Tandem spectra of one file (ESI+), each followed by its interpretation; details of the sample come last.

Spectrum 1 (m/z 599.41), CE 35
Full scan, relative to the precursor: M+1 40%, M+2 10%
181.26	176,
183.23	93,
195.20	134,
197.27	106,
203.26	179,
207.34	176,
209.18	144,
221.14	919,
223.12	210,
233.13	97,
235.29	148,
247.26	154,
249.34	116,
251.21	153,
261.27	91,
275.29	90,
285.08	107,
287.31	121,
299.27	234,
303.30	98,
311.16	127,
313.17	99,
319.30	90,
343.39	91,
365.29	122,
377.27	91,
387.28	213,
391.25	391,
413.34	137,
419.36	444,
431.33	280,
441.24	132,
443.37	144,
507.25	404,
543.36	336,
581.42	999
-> Tentative composition C40H55O4+. This spectrum alone may not be enough to confirm it. Elutes at 53.0 min.

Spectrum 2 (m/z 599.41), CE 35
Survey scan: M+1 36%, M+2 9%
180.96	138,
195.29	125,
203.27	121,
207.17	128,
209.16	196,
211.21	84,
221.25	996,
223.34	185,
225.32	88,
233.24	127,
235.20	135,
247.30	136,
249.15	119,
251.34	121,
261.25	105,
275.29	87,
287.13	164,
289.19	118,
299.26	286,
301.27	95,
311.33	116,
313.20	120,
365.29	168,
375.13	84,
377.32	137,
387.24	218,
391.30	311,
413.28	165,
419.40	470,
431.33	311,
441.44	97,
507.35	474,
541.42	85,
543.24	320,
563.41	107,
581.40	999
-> Tentative composition C40H55O4+. This spectrum alone may not be enough to confirm it. Elutes at 53.0 min.

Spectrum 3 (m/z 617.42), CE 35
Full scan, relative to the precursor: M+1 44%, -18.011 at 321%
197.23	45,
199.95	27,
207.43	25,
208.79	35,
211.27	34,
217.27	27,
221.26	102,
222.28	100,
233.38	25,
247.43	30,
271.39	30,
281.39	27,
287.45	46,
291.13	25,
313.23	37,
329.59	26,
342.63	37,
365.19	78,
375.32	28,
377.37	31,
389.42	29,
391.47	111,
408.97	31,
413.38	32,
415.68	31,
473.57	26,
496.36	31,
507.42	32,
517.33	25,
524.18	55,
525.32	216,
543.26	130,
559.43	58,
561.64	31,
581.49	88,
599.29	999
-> Tentative composition C40H57O5+. This spectrum alone may not be enough to confirm it. Elutes at 53.1 min.

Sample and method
Study organism: Spinacia oleracea
MS platform: LTQ-FT (Thermo Fisher Scientific)
Sample: organism: Spinacia oleracea; tissue: leaf; cultivar: Wasesaradaakari
Dataset: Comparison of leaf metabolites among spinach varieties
